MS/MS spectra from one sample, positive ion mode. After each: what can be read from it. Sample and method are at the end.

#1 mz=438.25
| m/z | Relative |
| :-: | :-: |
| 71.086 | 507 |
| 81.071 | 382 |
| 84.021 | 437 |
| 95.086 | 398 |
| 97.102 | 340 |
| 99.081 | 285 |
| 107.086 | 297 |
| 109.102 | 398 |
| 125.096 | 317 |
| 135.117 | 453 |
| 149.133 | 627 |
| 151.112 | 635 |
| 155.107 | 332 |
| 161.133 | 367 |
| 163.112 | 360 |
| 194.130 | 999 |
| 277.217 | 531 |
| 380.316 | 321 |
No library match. No confident formula. Fragments with one fitting formula: 161.133 C12H17+, 125.096 C8H13O+, 109.102 C8H13+, 107.086 C8H11+, 99.081 C6H11O+, 97.102 C7H13+, 95.086 C7H11+, 81.071 C6H9+, 71.086 C5H11+. RT 41.1 min.

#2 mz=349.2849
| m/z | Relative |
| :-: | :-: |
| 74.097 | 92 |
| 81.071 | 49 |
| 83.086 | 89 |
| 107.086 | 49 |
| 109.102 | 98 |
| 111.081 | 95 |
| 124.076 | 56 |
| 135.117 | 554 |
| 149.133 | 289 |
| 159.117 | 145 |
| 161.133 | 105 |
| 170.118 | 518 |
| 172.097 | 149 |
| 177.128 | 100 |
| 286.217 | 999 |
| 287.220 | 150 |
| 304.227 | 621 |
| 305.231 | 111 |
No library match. No confident formula. Fragments with one fitting formula: 161.133 C12H17+, 159.117 C12H15+, 124.076 C7H10NO+, 111.081 C7H11O+, 109.102 C8H13+, 83.086 C6H11+, 74.097 C4H12N+. RT 41.1 min.

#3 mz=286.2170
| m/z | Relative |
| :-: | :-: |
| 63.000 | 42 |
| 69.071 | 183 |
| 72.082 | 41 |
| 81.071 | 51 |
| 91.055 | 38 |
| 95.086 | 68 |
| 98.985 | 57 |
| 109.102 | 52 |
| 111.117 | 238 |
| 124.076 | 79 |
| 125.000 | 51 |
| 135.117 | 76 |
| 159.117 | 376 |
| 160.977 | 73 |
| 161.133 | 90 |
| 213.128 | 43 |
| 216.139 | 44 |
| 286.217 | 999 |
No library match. No confident formula. Fragments with one fitting formula: 161.133 C12H17+, 159.117 C12H15+, 111.117 C8H15+, 109.102 C8H13+, 95.086 C7H11+, 91.055 C7H7+, 81.071 C6H9+, 72.082 C4H10N+, 69.071 C5H9+. RT 41.1 min.

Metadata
Sample origin: Aspergillus aculeatus
Acquired on: Q Exactive
Study: FAC-MS A terreus
